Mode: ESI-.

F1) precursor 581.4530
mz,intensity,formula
279.2316,100,C18H31O2-
581.4531,33,C36H62NaO4- precursor
Assignment: Ion C36H62NaO4-, likely [M+Na-2H]- of C36H64O4; structure open. This ion alone may not settle the call. It comes off at 1.9 min. Energy setting: 30.

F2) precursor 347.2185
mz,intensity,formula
196.7644,13,
279.2318,100,C18H31O2- (loss of CHNaO2)
304.2063,5,
347.2171,23,C19H32NaO4- precursor
Assignment: Best ion formula, uncertain: C19H32NaO4-. This ion alone may not settle the call. It comes off at 1.9 min. Energy setting: 30.

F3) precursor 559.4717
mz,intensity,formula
70.4402,7,
139.5055,6,
150.4333,7,
153.4010,6,
171.8216,7,
279.2304,100,C18H31O2-
327.7148,8,
Assignment: The ion is C36H63O4-. It comes off at 1.9 min. Energy setting: 30.

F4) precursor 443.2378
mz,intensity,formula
141.0154,12,
203.1451,8,C11H20FO2-
217.0058,8,
279.2317,100,
302.2056,8,
361.2343,61,
396.9839,9,
Assignment: Best ion formula, uncertain: C24H34F3O4-. This ion alone may not settle the call. It comes off at 2.0 min. Energy setting: 30.

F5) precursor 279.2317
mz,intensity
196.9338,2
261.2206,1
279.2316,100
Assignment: Ion C18H31O2-, likely [M-H]- of C18H32O2; structure open. It comes off at 2.1 min. Energy setting: 30.

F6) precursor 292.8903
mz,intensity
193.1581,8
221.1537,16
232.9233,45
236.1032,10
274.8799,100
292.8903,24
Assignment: Reads as inorganic or metal-containing ion. It comes off at 2.1 min. Energy setting: 30.

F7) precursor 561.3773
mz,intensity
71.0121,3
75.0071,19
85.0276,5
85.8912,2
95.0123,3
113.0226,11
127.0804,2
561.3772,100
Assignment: Ion C33H53O7-, likely [M-H]- of C33H54O7; structure open. It comes off at 2.2 min. Energy setting: 30.

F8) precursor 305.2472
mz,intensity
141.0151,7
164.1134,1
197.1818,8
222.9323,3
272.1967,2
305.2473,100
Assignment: Best ion formula, uncertain: C20H33O2-. It comes off at 2.3 min. Energy setting: 30.

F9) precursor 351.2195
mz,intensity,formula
255.2317,100,C16H31O2- (loss of CH4O3S)
Assignment: Best ion formula, uncertain: C17H35O5S-. It comes off at 2.3 min. Energy setting: 30.
Structure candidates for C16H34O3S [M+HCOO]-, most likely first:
1-Hexadecanesulfonic acid, CCCCCCCCCCCCCCCCS(=O)(=O)O (0.30)
other (0.70)

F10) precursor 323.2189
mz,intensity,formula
255.2317,100,C16H31O2- (loss of CHNaO2)
323.2190,30,C17H32NaO4- precursor
Assignment: Ion C17H32NaO4-, likely [M+Na-2H]- of C17H34O4; structure open. This ion alone may not settle the call. It comes off at 2.4 min. Energy setting: 30.

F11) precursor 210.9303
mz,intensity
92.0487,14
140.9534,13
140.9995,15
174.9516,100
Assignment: Reads as inorganic or metal-containing ion. It comes off at 2.4 min. Energy setting: 30.

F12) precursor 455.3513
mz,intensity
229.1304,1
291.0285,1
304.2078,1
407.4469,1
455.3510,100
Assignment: The ion is C30H47O3-. It comes off at 2.4 min. Energy setting: 30.

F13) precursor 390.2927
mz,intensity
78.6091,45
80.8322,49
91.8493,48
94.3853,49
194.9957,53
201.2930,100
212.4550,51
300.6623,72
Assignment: Best ion formula, uncertain: C21H41O6-. What was isolated is the M+1 isotope of that ion. It comes off at 2.5 min. Energy setting: 30.

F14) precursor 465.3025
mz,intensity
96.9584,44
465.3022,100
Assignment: The ion is C27H45O4S-. This scan alone may not settle the call. It comes off at 2.7 min. Energy setting: 30.

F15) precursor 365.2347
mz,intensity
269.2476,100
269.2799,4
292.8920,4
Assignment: Formula candidates: C18H37O5S-, score 0.59. The first would be C18H38O5S as [M-H]-. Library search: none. It comes off at 2.8 min. Energy setting: 30.

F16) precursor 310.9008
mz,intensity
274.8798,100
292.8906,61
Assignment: Reads as inorganic or metal-containing ion. It comes off at 2.9 min. Energy setting: 30.

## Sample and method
Organism: Homo sapiens
Acquired on: Thermo Q Exactive Plus Orbitrap
Time: time point 7
Material: jejunum lumen supernatant
Method: CSH, negative mode
Sample metadata: factor: Time point 7
Title: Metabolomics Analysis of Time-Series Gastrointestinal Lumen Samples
